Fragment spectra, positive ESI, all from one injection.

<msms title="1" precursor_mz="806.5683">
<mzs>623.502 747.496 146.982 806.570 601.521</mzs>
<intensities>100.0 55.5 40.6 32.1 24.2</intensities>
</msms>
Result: Probably PC 36:3, C44H82NO8P, as [M+Na]+. Retention time: 19.3 min.
Assigned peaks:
  146.982 C2H5NaO4P+
  601.521 C39H69O4+
  747.496 C41H73NaO8P+
  806.570 C44H82NNaO8P+ (precursor)

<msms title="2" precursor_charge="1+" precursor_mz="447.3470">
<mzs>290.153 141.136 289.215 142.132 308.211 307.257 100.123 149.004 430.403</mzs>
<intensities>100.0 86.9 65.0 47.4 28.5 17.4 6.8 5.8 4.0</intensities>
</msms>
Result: Best ion formula, uncertain: C28H47O4+. A better scan would help confirm this. Much of the strong signal is not assigned to this ion. Retention time: 19.4 min.

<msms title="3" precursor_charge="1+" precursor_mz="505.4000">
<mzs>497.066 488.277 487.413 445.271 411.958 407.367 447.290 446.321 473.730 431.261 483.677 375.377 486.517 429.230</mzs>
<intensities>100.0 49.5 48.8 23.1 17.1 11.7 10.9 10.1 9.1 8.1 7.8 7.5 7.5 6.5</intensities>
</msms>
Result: Best ion formula, uncertain: C30H53N2O4+. A better scan would help confirm this. Much of the strong signal is not assigned to this ion. Retention time: 19.4 min.

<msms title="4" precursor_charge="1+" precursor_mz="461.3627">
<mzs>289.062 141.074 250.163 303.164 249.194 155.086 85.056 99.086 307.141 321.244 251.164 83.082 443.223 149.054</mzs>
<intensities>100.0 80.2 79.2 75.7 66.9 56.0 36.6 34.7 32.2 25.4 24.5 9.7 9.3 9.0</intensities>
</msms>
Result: The ion is C29H49O4+. A better scan would help confirm this. Much of the strong signal is not assigned to this ion. Retention time: 19.4 min.

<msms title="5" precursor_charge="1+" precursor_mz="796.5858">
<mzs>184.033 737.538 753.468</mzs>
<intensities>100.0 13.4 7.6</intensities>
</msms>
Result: Best ion formula, uncertain: C45H83NO8P+. Retention time: 19.5 min.

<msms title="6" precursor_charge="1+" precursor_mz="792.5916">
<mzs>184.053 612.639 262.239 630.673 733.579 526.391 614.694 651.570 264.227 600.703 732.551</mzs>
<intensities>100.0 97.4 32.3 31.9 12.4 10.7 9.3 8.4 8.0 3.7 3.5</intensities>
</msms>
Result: Probably PC O-38:6, C46H82NO7P, as [M+H]+. A better scan would help confirm this. Retention time: 19.7 min.
Assigned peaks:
  262.239 C14H32NO3+
  526.391 C33H52NO4+
  733.579 C44H80NO5P+•

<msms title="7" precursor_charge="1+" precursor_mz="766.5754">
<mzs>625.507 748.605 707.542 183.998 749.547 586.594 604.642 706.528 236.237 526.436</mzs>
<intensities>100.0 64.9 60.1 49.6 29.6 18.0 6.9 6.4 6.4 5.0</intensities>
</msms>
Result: Best ion formula, uncertain: C44H81NO7P+. A better scan would help confirm this. Retention time: 19.7 min.

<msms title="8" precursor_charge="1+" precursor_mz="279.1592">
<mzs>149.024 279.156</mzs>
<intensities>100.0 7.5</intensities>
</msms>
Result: Likely formula C16H22O4 ([M+H]+, ion C16H23O4+). Retention time: 19.7 min.
Structure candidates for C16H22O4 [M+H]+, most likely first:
  Dibutyl phthalate, CCCCOC(=O)c1ccccc1C(=O)OCCCC, p=0.30
  Diisobutyl phthalate, CC(C)COC(=O)c1ccccc1C(=O)OCC(C)C, p=0.07
  Octyl hydrogen phthalate, CCCCCCCCOC(=O)c1ccccc1C(=O)O, p=0.06
  other, p=0.57
Assigned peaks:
  149.024 C8H5O3+
  279.156 C16H23O4+ (precursor)

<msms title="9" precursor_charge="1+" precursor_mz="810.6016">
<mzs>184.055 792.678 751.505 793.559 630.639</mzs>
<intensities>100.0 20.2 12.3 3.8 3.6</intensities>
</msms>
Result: The ion is C46H85NO8P+. Much of the strong signal is not assigned to this ion. Retention time: 19.8 min.

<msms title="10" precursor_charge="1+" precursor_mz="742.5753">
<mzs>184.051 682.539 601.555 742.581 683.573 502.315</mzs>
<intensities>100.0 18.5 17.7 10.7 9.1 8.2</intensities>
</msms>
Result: Best ion formula, uncertain: C42H81NO7P+. Retention time: 19.8 min.
Assigned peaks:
  184.051 C12H8O2+•
  601.555 C40H73O3+
  683.573 C41H80O5P+
  742.581 C42H81NO7P+ (precursor)

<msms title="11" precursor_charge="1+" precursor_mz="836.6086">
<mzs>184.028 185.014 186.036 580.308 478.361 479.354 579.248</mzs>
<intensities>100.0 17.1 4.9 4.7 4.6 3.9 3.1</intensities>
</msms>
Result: Best ion formula, uncertain: C48H85NO8P+. The selected precursor is its M+2 isotope peak. Retention time: 20.0 min.

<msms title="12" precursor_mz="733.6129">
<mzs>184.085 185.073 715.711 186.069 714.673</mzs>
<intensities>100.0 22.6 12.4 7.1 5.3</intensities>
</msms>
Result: Best ion formula, uncertain: C42H86O7P+. A better scan would help confirm this. Retention time: 20.2 min.

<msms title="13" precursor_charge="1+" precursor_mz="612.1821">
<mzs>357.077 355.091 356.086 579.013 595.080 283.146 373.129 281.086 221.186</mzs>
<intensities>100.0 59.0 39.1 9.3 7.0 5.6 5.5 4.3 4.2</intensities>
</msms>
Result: Reads as siloxane background ion. A better scan would help confirm this. Retention time: 20.4 min.

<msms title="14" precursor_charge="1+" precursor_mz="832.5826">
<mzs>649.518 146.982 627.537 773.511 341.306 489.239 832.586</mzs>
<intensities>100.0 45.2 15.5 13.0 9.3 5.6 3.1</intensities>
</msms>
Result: Tentatively the lipid PC 38:4 (C46H84NO8P, [M+Na]+). Retention time: 20.5 min.
Assigned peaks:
  146.982 C2H5NaO4P+
  341.306 C21H41O3+
  489.239 C25H39NaO6P+
  627.537 C41H71O4+
  773.511 C43H75NaO8P+
  832.586 C46H84NNaO8P+ (precursor)

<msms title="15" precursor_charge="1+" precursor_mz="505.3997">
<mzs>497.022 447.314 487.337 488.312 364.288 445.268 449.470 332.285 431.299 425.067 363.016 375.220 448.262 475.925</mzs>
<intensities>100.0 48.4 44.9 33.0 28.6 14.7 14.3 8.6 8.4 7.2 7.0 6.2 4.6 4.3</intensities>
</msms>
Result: Best ion formula, uncertain: C30H53N2O4+. A better scan would help confirm this. Retention time: 20.6 min.

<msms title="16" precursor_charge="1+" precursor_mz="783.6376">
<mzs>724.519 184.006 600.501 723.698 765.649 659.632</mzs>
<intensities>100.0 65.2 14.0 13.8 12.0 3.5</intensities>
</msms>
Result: Best ion formula, uncertain: C45H88N2O6P+. A better scan would help confirm this. Much of the strong signal is not assigned to this ion. Retention time: 20.7 min.

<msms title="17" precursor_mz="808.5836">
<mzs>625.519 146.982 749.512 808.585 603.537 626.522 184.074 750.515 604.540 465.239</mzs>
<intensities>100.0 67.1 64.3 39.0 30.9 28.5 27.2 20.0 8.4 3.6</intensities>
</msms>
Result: The ion is C44H84NNaO8P+. Retention time: 20.7 min.
Assigned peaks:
  146.982 C2H5NaO4P+
  603.537 C39H71O4+
  749.512 C41H75NaO8P+
  808.585 C44H84NNaO8P+ (precursor)

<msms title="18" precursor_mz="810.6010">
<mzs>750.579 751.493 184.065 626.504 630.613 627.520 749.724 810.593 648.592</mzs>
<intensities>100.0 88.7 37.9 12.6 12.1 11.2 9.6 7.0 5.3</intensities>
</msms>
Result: Probably PC 38:4, C46H84NO8P, as [M+H]+. Retention time: 20.7 min.
Assigned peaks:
  648.592 C41H78NO4+
  750.579 C44H81NO6P+
  810.593 C46H85NO8P+ (precursor)

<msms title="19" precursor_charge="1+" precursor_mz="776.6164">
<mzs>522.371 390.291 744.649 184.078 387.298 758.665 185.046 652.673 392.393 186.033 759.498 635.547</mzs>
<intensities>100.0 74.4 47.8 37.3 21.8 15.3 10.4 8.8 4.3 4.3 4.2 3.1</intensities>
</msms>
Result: Best ion formula, uncertain: C43H87NO8P+. Retention time: 20.9 min.

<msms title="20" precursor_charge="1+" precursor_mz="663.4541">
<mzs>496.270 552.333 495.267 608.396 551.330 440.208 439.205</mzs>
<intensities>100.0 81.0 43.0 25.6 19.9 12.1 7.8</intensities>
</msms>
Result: [M+H]+ of C42H63O4P; best candidate, uncertain: Tris(2,4-di-tert-butylphenyl)phosphate, CC(C)(C)c1ccc(OP(=O)(Oc2ccc(C(C)(C)C)cc2C(C)(C)C)Oc2ccc(C(C)(C)C)cc2C(C)(C)C)c(C(C)(C)C)c1. Retention time: 20.9 min.

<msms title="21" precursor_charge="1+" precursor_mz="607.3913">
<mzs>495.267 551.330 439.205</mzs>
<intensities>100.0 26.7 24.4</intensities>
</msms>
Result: Likely formula C38H55O4P ([M+H]+, ion C38H56O4P+). Likely class: Organic phosphoric acids and derivatives. Retention time: 21.0 min.
Structure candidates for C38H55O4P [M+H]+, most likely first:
  CC(C)(C)c1ccc(OP(=O)(Oc2ccc(C(C)(C)C)cc2C(C)(C)C)Oc2ccc(C(C)(C)C)cc2C(C)(C)C)cc1 (in silico), p=0.16
  (2-tert-butylphenyl) bis(2,4-ditert-butylphenyl) phosphate, CC(C)(C)c1ccc(OP(=O)(Oc2ccccc2C(C)(C)C)Oc2ccc(C(C)(C)C)cc2C(C)(C)C)c(C(C)(C)C)c1, p=0.04
  other, p=0.80
Assigned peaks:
  439.205 C26H32O4P+
  495.267 C30H40O4P+
  551.330 C34H48O4P+

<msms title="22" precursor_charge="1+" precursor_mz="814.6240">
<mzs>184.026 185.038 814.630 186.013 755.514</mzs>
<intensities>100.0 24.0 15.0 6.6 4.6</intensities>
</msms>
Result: Best ion formula, uncertain: C46H87NO8P+. The selected precursor is its M+2 isotope peak. Retention time: 21.2 min.

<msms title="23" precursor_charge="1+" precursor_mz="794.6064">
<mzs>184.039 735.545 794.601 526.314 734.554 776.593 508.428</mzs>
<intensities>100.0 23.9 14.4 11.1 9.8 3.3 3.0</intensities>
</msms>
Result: Likely formula C46H84NO7P ([M+H]+, ion C46H85NO7P+). Retention time: 21.3 min.
Assigned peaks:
  184.039 C11H6NO2+
  794.601 C46H85NO7P+ (precursor)

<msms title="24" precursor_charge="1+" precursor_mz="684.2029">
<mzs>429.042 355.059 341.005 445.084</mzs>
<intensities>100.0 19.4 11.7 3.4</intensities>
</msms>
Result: Reads as siloxane background ion. A better scan would help confirm this. Retention time: 21.6 min.

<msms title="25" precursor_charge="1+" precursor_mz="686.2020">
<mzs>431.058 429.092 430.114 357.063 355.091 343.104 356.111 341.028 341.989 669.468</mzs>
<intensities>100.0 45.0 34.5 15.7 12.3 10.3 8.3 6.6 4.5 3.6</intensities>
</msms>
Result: Reads as siloxane background ion. A better scan would help confirm this. Retention time: 21.6 min.

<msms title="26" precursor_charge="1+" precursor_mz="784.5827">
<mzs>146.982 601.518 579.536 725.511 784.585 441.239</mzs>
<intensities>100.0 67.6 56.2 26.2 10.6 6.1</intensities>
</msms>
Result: Best ion formula, uncertain: C42H84NNaO8P+. Likely class: Glycerophospholipids. Retention time: 21.8 min.
Assigned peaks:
  146.982 C2H5NaO4P+
  441.239 C21H39NaO6P+
  579.536 C37H71O4+
  601.518 C37H70NaO4+
  725.511 C39H75NaO8P+
  784.585 C42H84NNaO8P+ (precursor)

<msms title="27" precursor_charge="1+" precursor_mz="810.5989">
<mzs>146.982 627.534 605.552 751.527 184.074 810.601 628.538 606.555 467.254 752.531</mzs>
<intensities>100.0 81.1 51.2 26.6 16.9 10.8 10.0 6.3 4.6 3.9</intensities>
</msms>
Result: The ion is C44H86NNaO8P+. A better scan would help confirm this. Retention time: 21.8 min.
Assigned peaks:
  146.982 C2H5NaO4P+
  467.254 C23H41NaO6P+
  605.552 C39H73O4+
  751.527 C41H77NaO8P+
  810.601 C44H86NNaO8P+ (precursor)

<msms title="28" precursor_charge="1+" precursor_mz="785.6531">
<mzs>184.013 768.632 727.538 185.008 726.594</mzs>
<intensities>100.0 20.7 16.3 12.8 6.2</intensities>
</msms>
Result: Best ion formula, uncertain: C45H90N2O6P+. Retention time: 21.8 min.

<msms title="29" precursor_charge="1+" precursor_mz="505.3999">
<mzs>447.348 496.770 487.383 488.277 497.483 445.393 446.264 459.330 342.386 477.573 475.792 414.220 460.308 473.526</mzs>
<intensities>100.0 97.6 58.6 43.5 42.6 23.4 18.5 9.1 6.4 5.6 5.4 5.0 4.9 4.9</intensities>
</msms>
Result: Best ion formula, uncertain: C30H53N2O4+. Retention time: 21.9 min.

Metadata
Source: Homo sapiens
MS platform: LTQ Velos ETD
Clinical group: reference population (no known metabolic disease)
Material: cerebrospinal fluid
Method: lipidomics LC-MS/MS positive mode
Project: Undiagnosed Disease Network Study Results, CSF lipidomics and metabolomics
